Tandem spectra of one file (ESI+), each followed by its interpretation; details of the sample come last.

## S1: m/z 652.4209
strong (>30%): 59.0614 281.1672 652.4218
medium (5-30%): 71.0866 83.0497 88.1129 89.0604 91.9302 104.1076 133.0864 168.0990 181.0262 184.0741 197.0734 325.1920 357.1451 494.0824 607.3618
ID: Low-mass fragments fit 104.1076 C5H14NO+, 89.0604 C4H9O2+, 88.1129 C5H14N+, 71.0866 C5H11+, 59.0614 C2H7N2+. Observed at 3.5 min.

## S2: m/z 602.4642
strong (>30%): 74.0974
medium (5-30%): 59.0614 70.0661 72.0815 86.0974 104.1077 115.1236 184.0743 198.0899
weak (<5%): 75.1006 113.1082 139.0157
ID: Low-mass fragments fit 115.1236 C6H15N2+, 104.1077 C5H14NO+, 86.0974 C5H12N+, 74.0974 C4H12N+, 72.0815 C4H10N+, 70.0661 C4H8N+, 59.0614 C2H7N2+. Observed at 3.4 min.

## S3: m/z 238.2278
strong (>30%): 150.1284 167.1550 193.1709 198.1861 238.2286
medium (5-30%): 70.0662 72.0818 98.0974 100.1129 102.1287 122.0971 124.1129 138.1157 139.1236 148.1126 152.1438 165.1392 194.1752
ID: Tentative composition C14H28N3+. This spectrum alone may not be enough to confirm it. Observed at 3.5 min.
Fragment ions: 70.0662 C4H8N+ loss of C10H20N2; 72.0818 C4H10N+ loss of C10H18N2; 98.0974 C6H12N+ loss of C8H16N2; 100.1129 C6H14N+ loss of C8H14N2; 102.1287 C6H16N+ loss of C8H12N2; 122.0971 C8H12N+ loss of C6H16N2; 124.1129 C8H14N+ loss of C6H14N2; 139.1236 C8H15N2+ loss of C6H13N; 150.1284 C10H16N+ loss of C4H12N2; 152.1438 C10H18N+ loss of C4H10N2; 165.1392 C10H17N2+ loss of C4H11N; 167.1550 C10H19N2+ loss of C4H9N; 193.1709 C12H21N2+ loss of C2H7N; 238.2286 precursor

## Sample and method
Species: Homo sapiens
Mass spectrometer: Q-Exactive
Preparation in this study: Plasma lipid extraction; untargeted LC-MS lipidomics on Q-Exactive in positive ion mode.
Clinical group: normal control
Material: plasma
Method: positive mode LC-MS, Q-Exactive
Data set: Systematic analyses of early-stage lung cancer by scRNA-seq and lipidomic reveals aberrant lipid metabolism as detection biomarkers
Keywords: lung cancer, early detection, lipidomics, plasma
